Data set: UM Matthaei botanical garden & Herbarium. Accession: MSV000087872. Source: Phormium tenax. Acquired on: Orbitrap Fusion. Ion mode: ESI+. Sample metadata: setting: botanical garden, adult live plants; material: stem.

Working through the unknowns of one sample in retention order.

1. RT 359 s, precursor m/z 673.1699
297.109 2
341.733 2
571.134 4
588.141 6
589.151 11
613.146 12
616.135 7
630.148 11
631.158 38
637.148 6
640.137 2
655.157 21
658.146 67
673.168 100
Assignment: Ion C39H29O11+, likely [M+H]+ of C39H28O11; structure open. Likely class: Phenanthrenes and derivatives.
Candidates for C39H28O11 [M+H]+, with the chance of each: CC(=O)c1c(C)cc2c(=O)c3c4c(=O)c5c(c(=O)c4c4c(=O)c6cc(C)c(C(C)=O)c(O)c6c(=O)c4c3c(=O)c2c1O)CC(C(C)=O)C(C)C5 (in silico) (0.09); CC(=O)c1c(C)cc2c(=O)c3c4c(=O)c5cc(C)c(C(C)=O)c(O)c5c(=O)c4c4c(=O)c5c(c(=O)c4c3c(=O)c2c1O)CC(C)C(C(C)=O)C5 (in silico) (0.06); CC(=O)c1c(C)cc2c(=O)c3c(c(=O)c2c1O)c1c(=O)c2c(c(=O)c1c1c(=O)c4cc(C)c(C(C)=O)c(O)c4c(=O)c13)CC(C(C)=O)C(C)C2 (in silico) (0.04); something else (0.81)
Peaks: m/z 589.151 C35H25O9+; m/z 616.135 C36H24O10+•; m/z 631.158 C37H27O10+; m/z 637.148 C39H25O9+; m/z 658.146 C38H26O11+•; m/z 673.168 precursor

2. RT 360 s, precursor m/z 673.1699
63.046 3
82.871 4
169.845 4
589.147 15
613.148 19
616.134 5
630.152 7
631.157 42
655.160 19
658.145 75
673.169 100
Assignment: Ion C39H29O11+, likely [M+H]+ of C39H28O11; structure open. Likely class: Phenanthrenes and derivatives.
Candidates for C39H28O11 [M+H]+, with the chance of each: CC(=O)c1c(C)cc2c(=O)c3c4c(=O)c5c(c(=O)c4c4c(=O)c6cc(C)c(C(C)=O)c(O)c6c(=O)c4c3c(=O)c2c1O)CC(C(C)=O)C(C)C5 (in silico) (0.09); CC(=O)c1c(C)cc2c(=O)c3c4c(=O)c5cc(C)c(C(C)=O)c(O)c5c(=O)c4c4c(=O)c5c(c(=O)c4c3c(=O)c2c1O)CC(C)C(C(C)=O)C5 (in silico) (0.06); CC(=O)c1c(C)cc2c(=O)c3c(c(=O)c2c1O)c1c(=O)c2c(c(=O)c1c1c(=O)c4cc(C)c(C(C)=O)c(O)c4c(=O)c13)CC(C(C)=O)C(C)C2 (in silico) (0.04); something else (0.81)
Peaks: m/z 589.147 C35H25O9+; m/z 613.148 C37H25O9+; m/z 655.160 C39H27O10+; m/z 658.145 C38H26O11+•; m/z 673.169 precursor

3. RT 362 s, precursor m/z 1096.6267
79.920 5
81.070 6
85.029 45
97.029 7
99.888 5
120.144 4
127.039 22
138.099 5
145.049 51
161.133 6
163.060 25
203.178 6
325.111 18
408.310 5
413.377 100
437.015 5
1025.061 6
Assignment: Ion C53H94NO22+, likely [M+NH4]+ of C53H90O22; structure open. Likely class: Steroids and steroid derivatives.
Peaks: m/z 81.070 C6H9+; m/z 85.029 C4H5O2+; m/z 97.029 C5H5O2+; m/z 127.039 C6H7O3+; m/z 145.049 C6H9O4+; m/z 161.133 C12H17+; m/z 163.060 C6H11O5+; m/z 325.111 C22H15NO2+•; m/z 408.310 C24H42NO4+; m/z 413.377 C29H49O+
